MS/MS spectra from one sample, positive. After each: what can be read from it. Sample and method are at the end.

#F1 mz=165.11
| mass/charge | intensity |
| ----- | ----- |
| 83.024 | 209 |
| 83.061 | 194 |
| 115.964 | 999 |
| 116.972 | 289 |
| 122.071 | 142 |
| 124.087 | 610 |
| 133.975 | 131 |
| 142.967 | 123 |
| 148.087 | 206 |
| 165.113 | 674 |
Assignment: Small ions: 83.061 C4H7N2+. No confident formula. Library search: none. Observed at 611 s.

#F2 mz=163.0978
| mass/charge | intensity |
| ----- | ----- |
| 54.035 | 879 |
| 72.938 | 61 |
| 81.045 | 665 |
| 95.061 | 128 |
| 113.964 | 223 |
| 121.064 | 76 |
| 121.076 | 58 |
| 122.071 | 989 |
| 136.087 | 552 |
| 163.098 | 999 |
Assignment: Small ions: 136.087 C7H10N3+, 122.071 C6H8N3+, 121.076 C7H9N2+, 95.061 C5H7N2+, 81.045 C4H5N2+. No confident formula. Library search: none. Observed at 611 s.

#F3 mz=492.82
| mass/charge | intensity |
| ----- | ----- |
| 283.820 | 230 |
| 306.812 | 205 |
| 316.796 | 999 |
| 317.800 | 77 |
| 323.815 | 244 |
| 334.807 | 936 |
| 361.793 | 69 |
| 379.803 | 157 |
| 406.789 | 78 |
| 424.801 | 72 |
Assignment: Reads as inorganic or metal-containing ion. Observed at 611 s.

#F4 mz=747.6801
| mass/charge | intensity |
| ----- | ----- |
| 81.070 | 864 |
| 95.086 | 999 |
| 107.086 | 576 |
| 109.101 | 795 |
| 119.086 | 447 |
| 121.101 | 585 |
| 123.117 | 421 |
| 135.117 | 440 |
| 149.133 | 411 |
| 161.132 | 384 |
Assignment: Small ions: 161.132 C12H17+, 149.133 C11H17+, 119.086 C9H11+, 109.101 C8H13+, 107.086 C8H11+, 95.086 C7H11+, 81.070 C6H9+. No confident formula. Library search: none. Observed at 613 s.

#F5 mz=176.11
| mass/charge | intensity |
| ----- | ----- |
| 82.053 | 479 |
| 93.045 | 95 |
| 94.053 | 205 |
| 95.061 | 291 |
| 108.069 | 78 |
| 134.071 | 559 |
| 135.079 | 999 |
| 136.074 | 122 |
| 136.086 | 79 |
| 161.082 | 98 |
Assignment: No confident formula. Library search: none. Observed at 611 s.

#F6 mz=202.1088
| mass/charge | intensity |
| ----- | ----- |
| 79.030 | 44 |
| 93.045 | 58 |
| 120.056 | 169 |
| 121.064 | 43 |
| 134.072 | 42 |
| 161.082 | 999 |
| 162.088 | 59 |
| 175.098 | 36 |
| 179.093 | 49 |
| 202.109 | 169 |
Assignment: Small ions: 161.082 C8H9N4+, 120.056 C6H6N3+, 93.045 C5H5N2+. No confident formula. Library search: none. Observed at 613 s.

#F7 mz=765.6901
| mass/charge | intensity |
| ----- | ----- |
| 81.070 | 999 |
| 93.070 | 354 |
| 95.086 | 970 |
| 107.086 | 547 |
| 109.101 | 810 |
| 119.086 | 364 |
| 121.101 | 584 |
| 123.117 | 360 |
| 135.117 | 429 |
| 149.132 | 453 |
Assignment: Small ions: 149.132 C11H17+, 119.086 C9H11+, 109.101 C8H13+, 107.086 C8H11+, 95.086 C7H11+, 93.070 C7H9+, 81.070 C6H9+. No confident formula. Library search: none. Observed at 609 s.

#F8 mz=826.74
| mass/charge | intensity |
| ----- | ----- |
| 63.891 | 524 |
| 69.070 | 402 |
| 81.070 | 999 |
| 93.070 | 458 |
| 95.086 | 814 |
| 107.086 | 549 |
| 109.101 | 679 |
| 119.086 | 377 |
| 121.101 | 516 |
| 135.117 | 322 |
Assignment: Small ions: 119.086 C9H11+, 109.101 C8H13+, 107.086 C8H11+, 95.086 C7H11+, 93.070 C7H9+, 81.070 C6H9+, 69.070 C5H9+. No confident formula. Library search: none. Observed at 610 s.

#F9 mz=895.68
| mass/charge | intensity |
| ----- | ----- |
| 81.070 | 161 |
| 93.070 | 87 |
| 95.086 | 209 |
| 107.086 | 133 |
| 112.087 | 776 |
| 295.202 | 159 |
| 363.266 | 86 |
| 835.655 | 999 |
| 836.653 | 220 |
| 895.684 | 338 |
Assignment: Small ions: 112.087 C5H10N3+, 107.086 C8H11+, 95.086 C7H11+, 93.070 C7H9+, 81.070 C6H9+. No confident formula. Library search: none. Observed at 612 s.

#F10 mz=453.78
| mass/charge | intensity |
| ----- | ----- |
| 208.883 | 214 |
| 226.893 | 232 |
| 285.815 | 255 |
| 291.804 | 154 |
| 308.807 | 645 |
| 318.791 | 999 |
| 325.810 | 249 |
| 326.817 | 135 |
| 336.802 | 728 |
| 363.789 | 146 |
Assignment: Reads as inorganic or metal-containing ion. Observed at 609 s.

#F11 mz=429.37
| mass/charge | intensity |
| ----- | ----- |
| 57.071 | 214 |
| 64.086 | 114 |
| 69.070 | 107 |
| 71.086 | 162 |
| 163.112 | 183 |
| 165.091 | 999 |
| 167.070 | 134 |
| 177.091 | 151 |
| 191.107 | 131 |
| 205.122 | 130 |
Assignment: Small ions: 163.112 C11H15O+, 71.086 C5H11+, 69.070 C5H9+. No confident formula. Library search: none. Observed at 612 s.

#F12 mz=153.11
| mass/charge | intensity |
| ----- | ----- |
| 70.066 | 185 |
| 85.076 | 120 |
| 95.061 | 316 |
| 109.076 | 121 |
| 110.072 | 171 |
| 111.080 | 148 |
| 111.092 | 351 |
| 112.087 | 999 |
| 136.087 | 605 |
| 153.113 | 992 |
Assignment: Small ions: 85.076 C4H9N2+, 70.066 C4H8N+. No confident formula. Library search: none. Observed at 609 s.

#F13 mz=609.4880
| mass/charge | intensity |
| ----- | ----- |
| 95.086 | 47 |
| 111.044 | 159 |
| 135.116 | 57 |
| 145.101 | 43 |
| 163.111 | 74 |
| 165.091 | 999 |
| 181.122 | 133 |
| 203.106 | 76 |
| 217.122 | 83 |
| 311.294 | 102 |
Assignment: Small ions: 111.044 C6H7O2+. No confident formula. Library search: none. Observed at 609 s.

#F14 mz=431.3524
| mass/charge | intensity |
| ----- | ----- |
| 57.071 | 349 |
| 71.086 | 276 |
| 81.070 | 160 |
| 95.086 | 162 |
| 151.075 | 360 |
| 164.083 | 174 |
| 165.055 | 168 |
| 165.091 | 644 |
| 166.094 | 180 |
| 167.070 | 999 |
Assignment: Small ions: 95.086 C7H11+, 81.070 C6H9+, 71.086 C5H11+. No confident formula. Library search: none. Observed at 612 s.

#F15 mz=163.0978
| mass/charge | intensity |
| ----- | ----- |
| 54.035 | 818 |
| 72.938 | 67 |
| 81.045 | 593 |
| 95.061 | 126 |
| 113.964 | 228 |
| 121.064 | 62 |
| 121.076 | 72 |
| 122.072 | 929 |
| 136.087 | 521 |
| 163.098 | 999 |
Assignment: Small ions: 136.087 C7H10N3+, 122.072 C6H8N3+, 121.076 C7H9N2+, 95.061 C5H7N2+, 81.045 C4H5N2+. No confident formula. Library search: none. Observed at 608 s.

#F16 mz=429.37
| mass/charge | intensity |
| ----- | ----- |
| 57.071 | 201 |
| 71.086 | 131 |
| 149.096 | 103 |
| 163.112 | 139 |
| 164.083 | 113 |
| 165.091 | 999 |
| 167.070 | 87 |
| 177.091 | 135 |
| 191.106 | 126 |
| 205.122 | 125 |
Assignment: Small ions: 163.112 C11H15O+, 71.086 C5H11+, 57.071 C4H9+. No confident formula. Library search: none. Observed at 608 s.

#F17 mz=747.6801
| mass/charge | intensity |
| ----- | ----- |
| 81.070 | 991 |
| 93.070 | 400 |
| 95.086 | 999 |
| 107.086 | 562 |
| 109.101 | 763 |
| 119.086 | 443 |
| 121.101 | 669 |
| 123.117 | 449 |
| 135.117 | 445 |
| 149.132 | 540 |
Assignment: Small ions: 149.132 C11H17+, 119.086 C9H11+, 109.101 C8H13+, 107.086 C8H11+, 95.086 C7H11+, 93.070 C7H9+, 81.070 C6H9+. No confident formula. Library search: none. Observed at 610 s.

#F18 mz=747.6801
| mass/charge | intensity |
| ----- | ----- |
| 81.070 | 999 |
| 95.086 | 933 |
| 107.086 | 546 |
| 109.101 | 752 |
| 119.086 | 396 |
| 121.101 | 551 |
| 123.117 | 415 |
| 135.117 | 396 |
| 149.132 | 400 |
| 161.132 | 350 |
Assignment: Small ions: 161.132 C12H17+, 149.132 C11H17+, 119.086 C9H11+, 109.101 C8H13+, 107.086 C8H11+, 95.086 C7H11+, 81.070 C6H9+. No confident formula. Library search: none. Observed at 609 s.

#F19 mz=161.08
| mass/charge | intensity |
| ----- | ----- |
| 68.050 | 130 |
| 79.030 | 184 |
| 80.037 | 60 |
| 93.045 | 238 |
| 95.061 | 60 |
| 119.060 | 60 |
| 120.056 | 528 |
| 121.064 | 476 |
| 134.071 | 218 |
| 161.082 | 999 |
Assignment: Small ions: 95.061 C5H7N2+, 93.045 C5H5N2+, 79.030 C4H3N2+, 68.050 C4H6N+. No confident formula. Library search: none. Observed at 609 s.

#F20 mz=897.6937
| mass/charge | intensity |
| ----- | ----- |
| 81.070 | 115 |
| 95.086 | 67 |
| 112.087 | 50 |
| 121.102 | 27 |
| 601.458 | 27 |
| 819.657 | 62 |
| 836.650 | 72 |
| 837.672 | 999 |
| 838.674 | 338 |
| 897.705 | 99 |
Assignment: Small ions: 95.086 C7H11+, 81.070 C6H9+. No confident formula. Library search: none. Observed at 611 s.

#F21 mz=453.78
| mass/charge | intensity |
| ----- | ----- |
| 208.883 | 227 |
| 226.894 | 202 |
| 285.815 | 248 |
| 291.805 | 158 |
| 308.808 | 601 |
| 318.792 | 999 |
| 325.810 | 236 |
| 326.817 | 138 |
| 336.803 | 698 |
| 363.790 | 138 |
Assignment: Reads as inorganic or metal-containing ion. Observed at 613 s.

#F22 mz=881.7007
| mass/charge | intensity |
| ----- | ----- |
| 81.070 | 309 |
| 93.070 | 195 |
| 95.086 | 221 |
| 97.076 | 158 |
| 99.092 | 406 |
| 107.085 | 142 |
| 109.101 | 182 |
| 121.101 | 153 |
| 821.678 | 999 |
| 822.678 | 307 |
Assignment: Small ions: 109.101 C8H13+, 107.085 C8H11+, 99.092 C5H11N2+, 97.076 C5H9N2+, 95.086 C7H11+, 93.070 C7H9+, 81.070 C6H9+. No confident formula. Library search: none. Observed at 611 s.

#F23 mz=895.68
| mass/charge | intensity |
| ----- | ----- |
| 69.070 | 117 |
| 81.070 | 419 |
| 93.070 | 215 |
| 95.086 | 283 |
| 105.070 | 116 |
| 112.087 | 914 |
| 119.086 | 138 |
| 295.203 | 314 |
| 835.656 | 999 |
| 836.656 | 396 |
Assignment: Small ions: 119.086 C9H11+, 112.087 C5H10N3+, 105.070 C8H9+, 95.086 C7H11+, 93.070 C7H9+, 81.070 C6H9+, 69.070 C5H9+. No confident formula. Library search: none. Observed at 608 s.

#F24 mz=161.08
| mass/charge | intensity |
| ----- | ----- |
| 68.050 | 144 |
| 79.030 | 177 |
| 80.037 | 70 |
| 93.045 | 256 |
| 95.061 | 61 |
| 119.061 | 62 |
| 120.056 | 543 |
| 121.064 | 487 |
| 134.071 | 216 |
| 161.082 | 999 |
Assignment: Small ions: 95.061 C5H7N2+, 93.045 C5H5N2+, 79.030 C4H3N2+, 68.050 C4H6N+. No confident formula. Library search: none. Observed at 612 s.

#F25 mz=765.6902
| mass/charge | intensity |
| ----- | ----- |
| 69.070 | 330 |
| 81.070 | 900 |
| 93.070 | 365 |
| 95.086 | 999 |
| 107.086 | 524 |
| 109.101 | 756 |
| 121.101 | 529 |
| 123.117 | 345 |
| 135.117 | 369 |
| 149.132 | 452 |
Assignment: Small ions: 149.132 C11H17+, 109.101 C8H13+, 107.086 C8H11+, 95.086 C7H11+, 93.070 C7H9+, 81.070 C6H9+, 69.070 C5H9+. No confident formula. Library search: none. Observed at 608 s.

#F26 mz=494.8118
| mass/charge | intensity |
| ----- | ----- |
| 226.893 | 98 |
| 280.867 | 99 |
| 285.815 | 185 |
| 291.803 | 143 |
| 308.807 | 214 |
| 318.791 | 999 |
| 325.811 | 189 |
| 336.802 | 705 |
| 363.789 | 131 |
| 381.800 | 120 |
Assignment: Reads as inorganic or metal-containing ion. Observed at 609 s.

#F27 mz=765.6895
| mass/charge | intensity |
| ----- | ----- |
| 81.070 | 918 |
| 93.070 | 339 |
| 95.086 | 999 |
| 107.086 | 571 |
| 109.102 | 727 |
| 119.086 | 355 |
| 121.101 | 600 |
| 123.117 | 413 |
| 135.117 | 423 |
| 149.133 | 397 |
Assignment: Small ions: 149.133 C11H17+, 119.086 C9H11+, 109.102 C8H13+, 107.086 C8H11+, 95.086 C7H11+, 93.070 C7H9+, 81.070 C6H9+. No confident formula. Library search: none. Observed at 613 s.

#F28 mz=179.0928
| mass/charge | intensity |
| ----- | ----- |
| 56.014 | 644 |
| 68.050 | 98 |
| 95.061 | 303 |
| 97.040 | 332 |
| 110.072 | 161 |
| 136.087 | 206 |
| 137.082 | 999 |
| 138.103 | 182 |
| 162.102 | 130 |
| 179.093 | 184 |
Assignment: Small ions: 137.082 C6H9N4+, 136.087 C7H10N3+, 110.072 C5H8N3+, 97.040 C4H5N2O+, 95.061 C5H7N2+, 68.050 C4H6N+. No confident formula. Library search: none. Observed at 612 s.

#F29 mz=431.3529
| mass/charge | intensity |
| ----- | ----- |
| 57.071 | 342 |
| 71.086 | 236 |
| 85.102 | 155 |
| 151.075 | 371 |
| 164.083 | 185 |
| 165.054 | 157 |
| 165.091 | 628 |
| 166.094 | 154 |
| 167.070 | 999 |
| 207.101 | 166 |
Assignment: Small ions: 85.102 C6H13+, 71.086 C5H11+, 57.071 C4H9+. No confident formula. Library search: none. Observed at 608 s.

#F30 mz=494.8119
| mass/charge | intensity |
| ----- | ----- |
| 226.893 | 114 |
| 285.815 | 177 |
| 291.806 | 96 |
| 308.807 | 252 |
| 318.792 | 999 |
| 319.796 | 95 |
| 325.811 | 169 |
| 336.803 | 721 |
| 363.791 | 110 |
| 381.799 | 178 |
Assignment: Reads as inorganic or metal-containing ion. Observed at 613 s.

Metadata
Sample origin: Euphorbiaceae
Acquired on: Q-Exactive Plus
Study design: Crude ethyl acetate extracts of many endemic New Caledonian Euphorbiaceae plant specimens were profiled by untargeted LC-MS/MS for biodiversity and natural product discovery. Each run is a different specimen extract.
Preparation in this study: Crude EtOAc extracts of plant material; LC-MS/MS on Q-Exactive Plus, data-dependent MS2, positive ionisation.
Setting: New Caledonia
Material: plant crude extract
Method: Q-Exactive Plus, ddMS2, positive mode
Extract: ethyl acetate
Title: New Caledonian Euphorbiaceae part2
Repository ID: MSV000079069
